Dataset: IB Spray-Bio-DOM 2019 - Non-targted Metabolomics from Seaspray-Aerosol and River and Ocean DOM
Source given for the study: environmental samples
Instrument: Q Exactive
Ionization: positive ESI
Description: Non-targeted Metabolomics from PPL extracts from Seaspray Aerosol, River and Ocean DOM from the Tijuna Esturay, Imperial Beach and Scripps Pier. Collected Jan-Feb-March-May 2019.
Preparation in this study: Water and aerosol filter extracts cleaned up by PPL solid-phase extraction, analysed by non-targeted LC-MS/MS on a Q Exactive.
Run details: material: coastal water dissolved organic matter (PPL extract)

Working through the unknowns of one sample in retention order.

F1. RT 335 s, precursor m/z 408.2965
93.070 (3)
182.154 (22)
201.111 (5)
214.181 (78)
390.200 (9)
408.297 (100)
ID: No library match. Formula candidates: C20H42NO7+, score 0.52. If C20H42NO7+: fragments: 214.181 C12H24NO2+, 182.154 C11H20NO+, 93.070 C7H9+.

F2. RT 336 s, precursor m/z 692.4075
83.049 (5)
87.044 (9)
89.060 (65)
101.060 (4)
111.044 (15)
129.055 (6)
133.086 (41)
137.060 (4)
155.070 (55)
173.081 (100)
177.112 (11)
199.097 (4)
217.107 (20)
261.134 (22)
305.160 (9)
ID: Tentatively O=C(O)CCCCC(=O)OCCOCCOCCOCCOCCOCCOCCOCCOCCOCCOCCOCCO or a related isomer (C30H58O16, [M+NH4]+). Confidence 0.51.
Assigned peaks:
- 305.160 C14H25O7+
- 261.134 C12H21O6+
- 217.107 C10H17O5+
- 199.097 C10H15O4+
- 177.112 C8H17O4+
- 173.081 C8H13O4+
- 155.070 C8H11O3+
- 137.060 C8H9O2+
- 129.055 C6H9O3+
- 111.044 C6H7O2+
- 101.060 C5H9O2+
- 89.060 C4H9O2+
- 87.044 C4H7O2+
- 83.049 C5H7O+
Possible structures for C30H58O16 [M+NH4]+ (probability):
- O=C(O)CCCCC(=O)OCCOCCOCCOCCOCCOCCOCCOCCOCCOCCOCCOCCO 0.37
- other 0.63

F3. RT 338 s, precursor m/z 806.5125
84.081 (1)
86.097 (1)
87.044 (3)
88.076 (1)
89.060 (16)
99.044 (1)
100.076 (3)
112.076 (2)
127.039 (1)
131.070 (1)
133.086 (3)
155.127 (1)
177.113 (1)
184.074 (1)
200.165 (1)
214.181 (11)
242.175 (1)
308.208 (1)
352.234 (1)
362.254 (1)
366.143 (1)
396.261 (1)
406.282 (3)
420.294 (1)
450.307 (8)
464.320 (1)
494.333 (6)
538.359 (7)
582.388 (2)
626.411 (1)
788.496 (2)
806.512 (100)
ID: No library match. No formula scored well. Small ions: 131.070 C6H11O3+, 112.076 C6H10NO+, 100.076 C5H10NO+, 89.060 C4H9O2+, 87.044 C4H7O2+, 86.097 C5H12N+, 84.081 C5H10N+. Often a marker: 89.060 (polyethylene glycol unit); isomers are possible.

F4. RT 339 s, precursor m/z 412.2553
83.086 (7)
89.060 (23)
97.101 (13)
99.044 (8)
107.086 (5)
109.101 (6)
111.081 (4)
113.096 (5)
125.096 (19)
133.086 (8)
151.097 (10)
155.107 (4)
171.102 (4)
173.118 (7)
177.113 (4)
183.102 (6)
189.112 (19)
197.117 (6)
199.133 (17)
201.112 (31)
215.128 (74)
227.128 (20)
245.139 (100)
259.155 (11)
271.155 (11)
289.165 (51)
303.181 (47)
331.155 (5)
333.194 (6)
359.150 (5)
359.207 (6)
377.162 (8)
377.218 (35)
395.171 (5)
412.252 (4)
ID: C18H38NO9+; most likely C18H34O9 as [M+NH4]+. No structure assigned. Confidence 0.87.
Assigned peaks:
- 412.252 precursor
- 377.218 C18H33O8+ (H2O + NH3 lost)
- 359.207 C18H31O7+ (2 H2O + NH3 lost)
- 303.181 C15H27O6+
- 215.128 C11H19O4+
- 201.112 C10H17O4+
- 199.133 C11H19O3+
- 197.117 C11H17O3+
- 189.112 C9H17O4+
- 183.102 C10H15O3+
- 177.113 C8H17O4+
- 173.118 C9H17O3+
- 171.102 C9H15O3+
- 155.107 C9H15O2+
- 151.097 C6H15O4+
- 125.096 C8H13O+
- 113.096 C7H13O+
- 111.081 C7H11O+
- 109.101 C8H13+
- 107.086 C8H11+
- 99.044 C5H7O2+
- 97.101 C7H13+
- 89.060 C4H9O2+
- 83.086 C6H11+
Possible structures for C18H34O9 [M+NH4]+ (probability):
- O=C(CCCCCCCC(=O)OCC(O)CO)OCCOCCOCCO (in silico) 0.14
- other 0.86

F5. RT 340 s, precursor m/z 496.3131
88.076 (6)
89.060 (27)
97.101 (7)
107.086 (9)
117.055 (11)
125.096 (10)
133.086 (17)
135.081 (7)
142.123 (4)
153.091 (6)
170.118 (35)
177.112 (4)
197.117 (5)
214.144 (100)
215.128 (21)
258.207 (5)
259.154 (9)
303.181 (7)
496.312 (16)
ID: C23H46NO10+; most likely C23H45NO10 as [M+H]+. No structure assigned. Confidence 0.81.
Assigned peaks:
- 496.312 precursor
- 303.181 C15H27O6+
- 259.154 C13H23O5+
- 258.207 C14H28NO3+
- 215.128 C11H19O4+
- 214.144 C11H20NO3+
- 197.117 C11H17O3+
- 177.112 C8H17O4+
- 170.118 C9H16NO2+
- 153.091 C9H13O2+
- 142.123 C8H16NO+
- 135.081 C9H11O+
- 125.096 C8H13O+
- 117.055 C5H9O3+
- 107.086 C8H11+
- 97.101 C7H13+
- 89.060 C4H9O2+
- 88.076 C4H10NO+
Possible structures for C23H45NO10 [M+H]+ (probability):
- NC(=O)CCCCCCCC(=O)OCCOCCOCCOCCOCCOCCOCCO (in silico) 0.13
- other 0.87

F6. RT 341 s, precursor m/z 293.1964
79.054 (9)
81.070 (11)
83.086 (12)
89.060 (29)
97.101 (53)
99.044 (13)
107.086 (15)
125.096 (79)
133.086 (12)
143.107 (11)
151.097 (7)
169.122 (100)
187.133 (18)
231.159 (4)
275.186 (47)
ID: C14H29O6+; most likely C14H28O6 as [M+H]+. No structure assigned. Class: Fatty Acyls. Confidence 0.99.
Assigned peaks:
- 275.186 C14H27O5+ (H2O lost)
- 231.159 C12H23O4+ (C2H6O2 lost)
- 187.133 C10H19O3+
- 151.097 C6H15O4+
- 143.107 C8H15O2+
- 125.096 C8H13O+
- 107.086 C8H11+
- 99.044 C5H7O2+
- 97.101 C7H13+
- 89.060 C4H9O2+
- 83.086 C6H11+
- 81.070 C6H9+
- 79.054 C6H7+

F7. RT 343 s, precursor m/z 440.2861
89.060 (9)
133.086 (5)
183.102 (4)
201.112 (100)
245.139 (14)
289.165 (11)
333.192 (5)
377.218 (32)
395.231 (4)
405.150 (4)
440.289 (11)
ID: C20H42NO9+; most likely C20H38O9 as [M+NH4]+. No structure assigned. Confidence 0.71.
Assigned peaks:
- 440.289 precursor
- 377.218 C18H33O8+ (C2H9NO lost)
- 201.112 C10H17O4+
- 183.102 C10H15O3+
- 89.060 C4H9O2+
Possible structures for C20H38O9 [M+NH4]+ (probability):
- CCOCCOCCOCCOCCOCCOC(=O)CCCCCCC(=O)O (in silico) 0.12
- CCOCCOCCOC(=O)CCCCCCC(=O)OCCOCCOCCO (in silico) 0.05
- other 0.83

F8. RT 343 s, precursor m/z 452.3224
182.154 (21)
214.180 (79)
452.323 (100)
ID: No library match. Formula candidates: C22H46NO8+, score 0.74. If C22H46NO8+: fragments: 214.180 C12H24NO2+, 182.154 C11H20NO+.

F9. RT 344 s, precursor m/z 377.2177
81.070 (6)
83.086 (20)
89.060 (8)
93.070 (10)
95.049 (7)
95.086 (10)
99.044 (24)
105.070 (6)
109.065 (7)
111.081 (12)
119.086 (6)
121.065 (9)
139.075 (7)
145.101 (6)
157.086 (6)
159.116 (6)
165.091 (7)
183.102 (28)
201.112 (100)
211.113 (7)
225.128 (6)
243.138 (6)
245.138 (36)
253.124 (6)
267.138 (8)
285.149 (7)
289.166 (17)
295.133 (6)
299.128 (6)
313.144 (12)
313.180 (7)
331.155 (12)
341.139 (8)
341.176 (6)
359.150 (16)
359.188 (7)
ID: C18H33O8+; most likely C18H32O8 as [M+H]+. No structure assigned. Confidence 0.81.
Assigned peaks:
- 245.138 C12H21O5+
- 243.138 C16H19O2+
- 201.112 C10H17O4+
- 183.102 C10H15O3+
- 165.091 C10H13O2+
- 159.116 C12H15+
- 157.086 C8H13O3+
- 145.101 C11H13+
- 139.075 C8H11O2+
- 121.065 C8H9O+
- 119.086 C9H11+
- 111.081 C7H11O+
- 109.065 C7H9O+
- 105.070 C8H9+
- 99.044 C5H7O2+
- 95.086 C7H11+
- 95.049 C6H7O+
- 93.070 C7H9+
- 89.060 C4H9O2+
- 83.086 C6H11+
- 81.070 C6H9+

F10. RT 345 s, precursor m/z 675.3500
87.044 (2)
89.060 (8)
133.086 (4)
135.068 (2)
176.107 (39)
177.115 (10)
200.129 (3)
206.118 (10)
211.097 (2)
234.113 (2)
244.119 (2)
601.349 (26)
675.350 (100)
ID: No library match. Formula candidates: C35H51N2O11+, score 0.33. Mass differences fit C2H2O3 to 601.349. Small ions: 89.060 C4H9O2+, 87.044 C4H7O2+. Often a marker: 89.060 (polyethylene glycol unit); isomers are possible.

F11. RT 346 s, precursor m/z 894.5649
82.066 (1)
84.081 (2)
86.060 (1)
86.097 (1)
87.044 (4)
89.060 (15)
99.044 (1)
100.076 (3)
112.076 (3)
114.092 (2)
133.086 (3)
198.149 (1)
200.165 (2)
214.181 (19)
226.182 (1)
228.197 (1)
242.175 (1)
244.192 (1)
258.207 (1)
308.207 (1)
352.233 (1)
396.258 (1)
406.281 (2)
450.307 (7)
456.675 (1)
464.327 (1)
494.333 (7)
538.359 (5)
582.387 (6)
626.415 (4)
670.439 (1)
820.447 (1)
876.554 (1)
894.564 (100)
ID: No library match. No formula scored well. Small ions: 114.092 C6H12NO+, 112.076 C6H10NO+, 100.076 C5H10NO+, 89.060 C4H9O2+, 87.044 C4H7O2+, 84.081 C5H10N+. Often a marker: 89.060 (polyethylene glycol unit); isomers are possible.

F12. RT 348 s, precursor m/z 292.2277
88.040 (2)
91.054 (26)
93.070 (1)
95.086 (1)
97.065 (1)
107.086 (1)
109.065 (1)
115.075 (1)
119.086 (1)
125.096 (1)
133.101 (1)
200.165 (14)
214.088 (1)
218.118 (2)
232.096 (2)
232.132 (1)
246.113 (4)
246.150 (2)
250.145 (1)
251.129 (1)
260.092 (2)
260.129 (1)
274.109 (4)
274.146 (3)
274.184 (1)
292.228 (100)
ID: The ion is C18H30NO2+. This scan alone may not settle the call. Confidence 0.97.
Assigned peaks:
- 292.228 precursor
- 200.165 C11H22NO2+ (C7H8 lost)
- 125.096 C8H13O+
- 119.086 C9H11+
- 115.075 C6H11O2+
- 109.065 C7H9O+
- 107.086 C8H11+
- 97.065 C6H9O+
- 95.086 C7H11+
- 93.070 C7H9+
- 91.054 C7H7+
- 88.040 C3H6NO2+
Possible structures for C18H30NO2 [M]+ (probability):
- C[N+](C)(CCCCCCCCC(=O)O)Cc1ccccc1 (in silico) 0.07
- COC(=O)CCCCCCC[N+](C)(C)Cc1ccccc1 (in silico) 0.03
- other 0.90

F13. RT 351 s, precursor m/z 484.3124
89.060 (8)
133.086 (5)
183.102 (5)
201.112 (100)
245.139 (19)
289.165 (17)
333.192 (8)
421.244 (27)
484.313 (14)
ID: Tentative composition C22H46NO10+. Confidence 0.65.
Assigned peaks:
- 484.313 precursor
- 421.244 C20H37O9+ (C2H9NO lost)
- 245.139 C12H21O5+
- 201.112 C10H17O4+
- 183.102 C10H15O3+
- 89.060 C4H9O2+

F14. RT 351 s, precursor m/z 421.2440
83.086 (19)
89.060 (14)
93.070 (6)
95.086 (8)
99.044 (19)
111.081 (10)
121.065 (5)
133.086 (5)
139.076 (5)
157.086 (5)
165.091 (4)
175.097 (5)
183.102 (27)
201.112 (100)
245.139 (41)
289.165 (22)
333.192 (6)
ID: C20H37O9+; most likely C20H36O9 as [M+H]+. No structure assigned. Confidence 0.81.
Assigned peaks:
- 333.192 C16H29O7+ (C4H8O2 lost)
- 289.165 C14H25O6+
- 245.139 C12H21O5+
- 201.112 C10H17O4+
- 183.102 C10H15O3+
- 175.097 C8H15O4+
- 165.091 C10H13O2+
- 157.086 C8H13O3+
- 139.076 C8H11O2+
- 121.065 C8H9O+
- 111.081 C7H11O+
- 99.044 C5H7O2+
- 95.086 C7H11+
- 93.070 C7H9+
- 89.060 C4H9O2+
- 83.086 C6H11+
Possible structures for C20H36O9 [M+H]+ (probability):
- O=C1CCCCCCC(=O)OCCOCCOCCOCCOCCOCCO1 (in silico) 0.13
- other 0.87

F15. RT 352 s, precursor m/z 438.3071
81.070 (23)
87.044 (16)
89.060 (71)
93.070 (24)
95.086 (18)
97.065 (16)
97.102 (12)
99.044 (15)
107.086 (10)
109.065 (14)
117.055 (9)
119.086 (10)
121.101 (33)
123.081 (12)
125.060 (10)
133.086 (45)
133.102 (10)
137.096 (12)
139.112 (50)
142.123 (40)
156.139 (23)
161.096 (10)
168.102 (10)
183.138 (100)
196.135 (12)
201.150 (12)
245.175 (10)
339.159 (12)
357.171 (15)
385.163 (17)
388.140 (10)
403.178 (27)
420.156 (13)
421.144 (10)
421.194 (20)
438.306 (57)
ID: Tentative composition C21H44NO8+. Another ion of the same compound would help confirm this. Confidence 0.60.
Assigned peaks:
- 438.306 precursor
- 245.175 C13H25O4+
- 201.150 C11H21O3+
- 183.138 C11H19O2+
- 168.102 C9H14NO2+
- 161.096 C11H13O+
- 156.139 C9H18NO+
- 142.123 C8H16NO+
- 139.112 C9H15O+
- 137.096 C9H13O+
- 125.060 C7H9O2+
- 123.081 C8H11O+
- 121.101 C9H13+
- 119.086 C9H11+
- 117.055 C5H9O3+
- 109.065 C7H9O+
- 107.086 C8H11+
- 99.044 C5H7O2+
- 97.102 C7H13+
- 97.065 C6H9O+
- 95.086 C7H11+
- 93.070 C7H9+
- 89.060 C4H9O2+
- 87.044 C4H7O2+
- 81.070 C6H9+

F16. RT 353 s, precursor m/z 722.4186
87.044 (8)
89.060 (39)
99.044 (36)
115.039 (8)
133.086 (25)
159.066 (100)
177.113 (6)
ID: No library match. Formula candidates: C31H64NO17+, score 0.53. If right, neutral C31H60O17, [M+NH4]+. If C31H64NO17+: fragments: 177.113 C8H17O4+, 159.066 C7H11O4+, 115.039 C5H7O3+, 99.044 C5H7O2+, 89.060 C4H9O2+, 87.044 C4H7O2+.
